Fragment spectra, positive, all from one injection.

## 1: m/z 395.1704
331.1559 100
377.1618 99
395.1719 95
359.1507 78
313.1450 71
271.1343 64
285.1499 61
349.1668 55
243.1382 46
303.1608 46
Ion C20H27O8+, likely [M+H]+ of C20H26O8; structure open. Retention time: 5.9 min.

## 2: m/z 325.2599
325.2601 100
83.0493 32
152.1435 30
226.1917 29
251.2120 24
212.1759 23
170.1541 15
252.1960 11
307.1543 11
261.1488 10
Ion formula probably C17H33N4O2+. Retention time: 6.6 min.

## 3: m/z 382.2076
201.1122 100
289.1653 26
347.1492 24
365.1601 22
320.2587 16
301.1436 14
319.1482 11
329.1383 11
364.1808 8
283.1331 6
Ion formula probably C16H32NO9+. Retention time: 5.7 min.

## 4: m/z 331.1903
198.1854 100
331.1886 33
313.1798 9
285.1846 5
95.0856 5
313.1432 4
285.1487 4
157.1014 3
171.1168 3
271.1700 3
Composition C20H27O4+; not identified further. Some main peaks are unassigned, so the spectrum may be mixed. Retention time: 7.7 min.

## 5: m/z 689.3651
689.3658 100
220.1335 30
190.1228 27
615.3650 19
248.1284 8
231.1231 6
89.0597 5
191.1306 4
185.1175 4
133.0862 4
Losses from the precursor: C2H2O3 to 615.3650. By mass alone: 133.0862 C6H13O3+, 89.0597 C4H9O2+. Possible markers: 89.0597 (polyethylene glycol unit). Candidate ion formulas, none certain: C36H53N2O11+ 0.27. Retention time: 6.0 min.

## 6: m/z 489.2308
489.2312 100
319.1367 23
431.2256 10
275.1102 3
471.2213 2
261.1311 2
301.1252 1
Ion C21H38NaO11+, likely [M+Na]+ of C21H38O11; structure open. Class: Carboxylic acids and derivatives. This ion alone may not settle the call. Retention time: 6.6 min.

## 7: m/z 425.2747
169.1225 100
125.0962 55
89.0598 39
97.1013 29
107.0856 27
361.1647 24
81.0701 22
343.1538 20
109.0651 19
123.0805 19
Ion C20H41O9+, likely [M+H]+ of C20H40O9; structure open. Class: Fatty Acyls. A better scan would help confirm this. Retention time: 6.2 min.

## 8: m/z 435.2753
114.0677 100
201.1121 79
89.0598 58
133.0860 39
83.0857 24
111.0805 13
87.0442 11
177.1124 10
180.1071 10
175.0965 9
By mass alone: 133.0860 C6H13O3+, 111.0805 C7H11O+, 89.0598 C4H9O2+, 87.0442 C4H7O2+, 83.0857 C6H11+. Possible markers: 133.0860 (polyethylene glycol unit), 89.0598 (polyethylene glycol unit). Candidate ion formulas, none certain: C25H39O6+ 0.35. Retention time: 6.7 min.

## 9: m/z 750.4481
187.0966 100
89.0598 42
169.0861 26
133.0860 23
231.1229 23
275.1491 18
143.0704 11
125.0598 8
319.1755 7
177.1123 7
Ion C33H68NO17+, likely [M+NH4]+ of C33H64O17; structure open. Retention time: 6.1 min.
Chance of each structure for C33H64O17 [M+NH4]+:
  O=C(O)CCCCCC(=O)OCCOCCOCCOCCOCCOCCOCCOCCOCCOCCOCCOCCOCCO (in silico) 0.11
  CC(OCCOCCOCCOCCOCCOCCOCCOCCOCCOCCOCCOCCOCCOCCO)=C(C)C(=O)O 0.04
  none of these 0.85

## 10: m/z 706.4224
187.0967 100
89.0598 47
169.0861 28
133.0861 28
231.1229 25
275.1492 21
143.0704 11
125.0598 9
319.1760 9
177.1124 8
Ion C31H64NO16+, likely [M+NH4]+ of C31H60O16; structure open. Retention time: 6.0 min.
Chance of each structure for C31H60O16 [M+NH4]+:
  O=C(O)CCCCCC(=O)OCCOCCOCCOCCOCCOCCOCCOCCOCCOCCOCCOCCO (in silico) 0.12
  O=C(CCCCCC(=O)OCCOCCOCCOCCOCCOCCO)OCCOCCOCCOCCOCCOCCO (in silico) 0.04
  none of these 0.84

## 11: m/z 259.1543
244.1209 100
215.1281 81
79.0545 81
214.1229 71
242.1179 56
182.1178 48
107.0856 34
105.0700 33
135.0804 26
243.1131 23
By mass alone: 107.0856 C8H11+, 79.0545 C6H7+. Retention time: 5.9 min.

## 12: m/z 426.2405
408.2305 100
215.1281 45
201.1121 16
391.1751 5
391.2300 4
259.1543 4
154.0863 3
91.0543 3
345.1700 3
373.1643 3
Losses from the precursor: H2O to 408.2305. Candidate ion formulas, none certain: C22H37NO5P+ 0.85. Top candidate: [M+H]+ of C22H36NO5P. Retention time: 6.5 min.

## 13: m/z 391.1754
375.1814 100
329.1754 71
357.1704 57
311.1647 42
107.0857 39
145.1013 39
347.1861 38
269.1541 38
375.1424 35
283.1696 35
Losses from the precursor: CO2 to 347.1861. Composition C21H27O7+; not identified further. Retention time: 6.7 min.

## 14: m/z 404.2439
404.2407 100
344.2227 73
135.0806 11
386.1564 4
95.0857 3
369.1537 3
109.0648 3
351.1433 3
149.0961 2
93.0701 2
Losses from the precursor: C2H4O2 to 344.2227. By mass alone: 135.0806 C9H11O+. Candidate ion formulas, none certain: C23H34NO5+ 0.52. Retention time: 5.8 min.

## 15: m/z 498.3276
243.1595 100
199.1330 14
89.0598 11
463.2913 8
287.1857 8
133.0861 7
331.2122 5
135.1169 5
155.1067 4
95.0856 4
Ion C23H48NO10+, likely [M+NH4]+ of C23H44O10; structure open. Retention time: 7.8 min.
Chance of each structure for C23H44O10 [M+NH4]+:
  O=C(O)CCCCCCCCCC(=O)OCCOCCOCCOCCOCCOCCO (in silico) 0.16
  none of these 0.84

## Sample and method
Source given for the study: environmental samples
Mass spectrometer: Q Exactive
Preparation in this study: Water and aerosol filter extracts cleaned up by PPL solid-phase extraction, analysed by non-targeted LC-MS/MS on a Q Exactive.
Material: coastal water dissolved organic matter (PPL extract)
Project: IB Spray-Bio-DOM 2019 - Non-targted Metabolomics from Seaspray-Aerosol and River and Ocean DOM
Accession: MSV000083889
